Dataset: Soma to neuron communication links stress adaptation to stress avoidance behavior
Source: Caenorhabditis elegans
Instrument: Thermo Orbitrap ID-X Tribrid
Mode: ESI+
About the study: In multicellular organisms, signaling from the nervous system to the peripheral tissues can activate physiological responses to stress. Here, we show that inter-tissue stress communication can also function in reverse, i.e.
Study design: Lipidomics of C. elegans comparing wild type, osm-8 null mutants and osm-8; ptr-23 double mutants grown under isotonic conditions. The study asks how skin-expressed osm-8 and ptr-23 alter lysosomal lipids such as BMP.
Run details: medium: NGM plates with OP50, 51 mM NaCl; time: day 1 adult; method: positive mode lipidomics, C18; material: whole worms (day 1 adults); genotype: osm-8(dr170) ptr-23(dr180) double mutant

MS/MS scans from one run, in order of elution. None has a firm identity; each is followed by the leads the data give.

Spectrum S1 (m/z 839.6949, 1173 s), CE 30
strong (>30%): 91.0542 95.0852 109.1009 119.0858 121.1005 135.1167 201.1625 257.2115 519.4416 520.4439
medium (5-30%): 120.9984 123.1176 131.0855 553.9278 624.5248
Composition C53H92NO6+; not identified further. What was isolated is the M+1 isotope of that ion.

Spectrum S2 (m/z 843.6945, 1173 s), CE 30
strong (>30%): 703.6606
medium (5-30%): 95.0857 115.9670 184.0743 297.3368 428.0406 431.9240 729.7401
A weak lead: PC O-40:3, C48H92NO7P, [M+NH4]+.
Annotated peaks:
  184.0743 C12H10NO+
  95.0857 C7H11+

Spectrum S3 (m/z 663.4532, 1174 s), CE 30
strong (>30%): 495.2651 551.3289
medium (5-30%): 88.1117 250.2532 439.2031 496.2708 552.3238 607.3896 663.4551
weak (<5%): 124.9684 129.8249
[M+H]+ of C42H63O4P, probably Tris(2,4-di-tert-butylphenyl)phosphate, CC(C)(C)c1ccc(OP(=O)(Oc2ccc(C(C)(C)C)cc2C(C)(C)C)Oc2ccc(C(C)(C)C)cc2C(C)(C)C)c(C(C)(C)C)c1.
Chance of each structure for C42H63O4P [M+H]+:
  Tris(2,4-di-tert-butylphenyl)phosphate, CC(C)(C)c1ccc(OP(=O)(Oc2ccc(C(C)(C)C)cc2C(C)(C)C)Oc2ccc(C(C)(C)C)cc2C(C)(C)C)c(C(C)(C)C)c1 (82%)
  something else (18%)
Annotated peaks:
  663.4551 C42H64O4P+ precursor
  607.3896 C38H56O4P+ (loss of C4H8)
  551.3289 C34H48O4P+ (loss of C8H16)
  495.2651 C30H40O4P+ (loss of C12H24)
  439.2031 C26H32O4P+

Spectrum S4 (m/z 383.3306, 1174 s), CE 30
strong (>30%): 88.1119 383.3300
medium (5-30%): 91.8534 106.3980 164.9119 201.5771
Tentative composition C27H43O+. A better scan would help confirm this. Some main peaks are unassigned, so the spectrum may be mixed.

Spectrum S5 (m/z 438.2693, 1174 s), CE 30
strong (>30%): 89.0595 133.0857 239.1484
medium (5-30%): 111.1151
Tentative composition C20H40NO9+. Another ion of the same compound would help confirm this. The spectrum may be mixed.
Annotated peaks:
  239.1484 C10H23O6+ (loss of C10H17NO3)
  133.0857 C6H13O3+
  89.0595 C4H9O2+

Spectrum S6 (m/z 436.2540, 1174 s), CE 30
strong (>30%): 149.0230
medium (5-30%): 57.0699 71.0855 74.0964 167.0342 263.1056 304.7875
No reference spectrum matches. Formula: undetermined. By mass alone: 74.0964 C4H12N+, 71.0855 C5H11+, 57.0699 C4H9+. The spectrum may be mixed.

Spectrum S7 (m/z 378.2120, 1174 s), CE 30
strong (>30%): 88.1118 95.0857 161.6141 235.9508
Tentative composition C17H32NO8+.
Annotated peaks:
  95.0857 C7H11+
  88.1118 C5H14N+

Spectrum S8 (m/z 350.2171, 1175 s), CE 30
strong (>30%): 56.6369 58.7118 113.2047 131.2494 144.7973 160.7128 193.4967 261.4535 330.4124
Tentative composition C16H32NO7+. Another ion of the same compound would help confirm this. Some main peaks are unassigned, so the spectrum may be mixed.

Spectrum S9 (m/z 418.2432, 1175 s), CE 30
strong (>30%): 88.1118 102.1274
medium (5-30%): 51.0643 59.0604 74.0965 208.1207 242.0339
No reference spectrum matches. Formula: undetermined. By mass alone: 102.1274 C6H16N+, 88.1118 C5H14N+, 74.0965 C4H12N+, 59.0604 C2H7N2+. The spectrum may be mixed.

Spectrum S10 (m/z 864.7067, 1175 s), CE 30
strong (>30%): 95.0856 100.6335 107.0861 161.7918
Tentative composition C55H94NO6+.
Annotated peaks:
  107.0861 C8H11+
  95.0856 C7H11+

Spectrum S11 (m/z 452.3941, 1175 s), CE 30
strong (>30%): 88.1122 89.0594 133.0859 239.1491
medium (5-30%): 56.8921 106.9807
Tentative composition C24H54NO6+. The spectrum may be mixed.
Annotated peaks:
  239.1491 C10H23O6+

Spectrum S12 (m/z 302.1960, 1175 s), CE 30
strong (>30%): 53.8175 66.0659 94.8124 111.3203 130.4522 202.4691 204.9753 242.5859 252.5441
Tentative composition C15H28NO5+. A better scan would help confirm this. Some main peaks are unassigned, so the spectrum may be mixed.

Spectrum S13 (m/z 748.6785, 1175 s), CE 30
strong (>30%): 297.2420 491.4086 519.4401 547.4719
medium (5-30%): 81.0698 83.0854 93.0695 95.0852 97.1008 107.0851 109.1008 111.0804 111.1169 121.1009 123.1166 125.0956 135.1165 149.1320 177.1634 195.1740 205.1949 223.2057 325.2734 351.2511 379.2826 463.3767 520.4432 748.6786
Tentative composition C45H91NNaO5+. Another ion of the same compound would help confirm this. The spectrum may be mixed.
Annotated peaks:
  748.6786 C45H91NNaO5+ precursor
  325.2734 C20H37O3+
  297.2420 C18H33O3+
  223.2057 C15H27O+
  205.1949 C15H25+
  195.1740 C13H23O+
  177.1634 C13H21+
  149.1320 C11H17+
  135.1165 C10H15+
  125.0956 C8H13O+
  123.1166 C9H15+
  121.1009 C9H13+
  111.1169 C8H15+
  111.0804 C7H11O+
  109.1008 C8H13+
  107.0851 C8H11+
  97.1008 C7H13+
  95.0852 C7H11+
  93.0695 C7H9+
  83.0854 C6H11+
  81.0698 C6H9+

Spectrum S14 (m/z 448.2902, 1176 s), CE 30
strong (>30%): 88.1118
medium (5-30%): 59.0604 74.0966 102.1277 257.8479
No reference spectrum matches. Formula: undetermined. By mass alone: 102.1277 C6H16N+, 88.1118 C5H14N+, 74.0966 C4H12N+, 59.0604 C2H7N2+.

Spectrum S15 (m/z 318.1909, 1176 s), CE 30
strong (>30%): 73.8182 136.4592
Tentative composition C15H28NO6+. A better scan would help confirm this. Some main peaks are unassigned, so the spectrum may be mixed.

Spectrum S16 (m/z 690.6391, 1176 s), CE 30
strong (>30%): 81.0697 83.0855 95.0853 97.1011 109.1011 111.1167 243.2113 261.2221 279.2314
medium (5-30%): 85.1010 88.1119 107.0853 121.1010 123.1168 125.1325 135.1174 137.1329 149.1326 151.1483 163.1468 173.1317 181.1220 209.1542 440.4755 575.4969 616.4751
Ion C44H84NO4+, likely [M+NH4]+ of C44H80O4; structure open.
Annotated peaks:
  279.2314 C18H31O2+
  209.1542 C13H21O2+
  181.1220 C11H17O2+
  173.1317 C13H17+
  163.1468 C12H19+
  151.1483 C11H19+
  149.1326 C11H17+
  137.1329 C10H17+
  135.1174 C10H15+
  125.1325 C9H17+
  123.1168 C9H15+
  121.1010 C9H13+
  111.1167 C8H15+
  109.1011 C8H13+
  107.0853 C8H11+
  97.1011 C7H13+
  95.0853 C7H11+
  85.1010 C6H13+
  83.0855 C6H11+
  81.0697 C6H9+

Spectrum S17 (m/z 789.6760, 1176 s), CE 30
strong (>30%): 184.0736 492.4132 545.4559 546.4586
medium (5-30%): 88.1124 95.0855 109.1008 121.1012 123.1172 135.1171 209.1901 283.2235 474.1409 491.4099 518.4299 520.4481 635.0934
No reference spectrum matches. Formula: undetermined. By mass alone: 121.1012 C9H13+, 109.1008 C8H13+, 95.0855 C7H11+, 88.1124 C5H14N+.

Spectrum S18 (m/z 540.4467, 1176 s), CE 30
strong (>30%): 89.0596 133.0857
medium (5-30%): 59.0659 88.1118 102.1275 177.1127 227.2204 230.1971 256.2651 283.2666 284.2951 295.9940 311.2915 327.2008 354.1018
Tentative composition C28H62NO8+.
Annotated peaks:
  327.2008 C14H31O8+
  284.2951 C18H38NO+

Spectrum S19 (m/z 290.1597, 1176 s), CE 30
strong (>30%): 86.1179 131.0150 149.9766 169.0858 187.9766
Tentative composition C13H24NO6+. A better scan would help confirm this. Some main peaks are unassigned, so the spectrum may be mixed. The spectrum may be mixed.
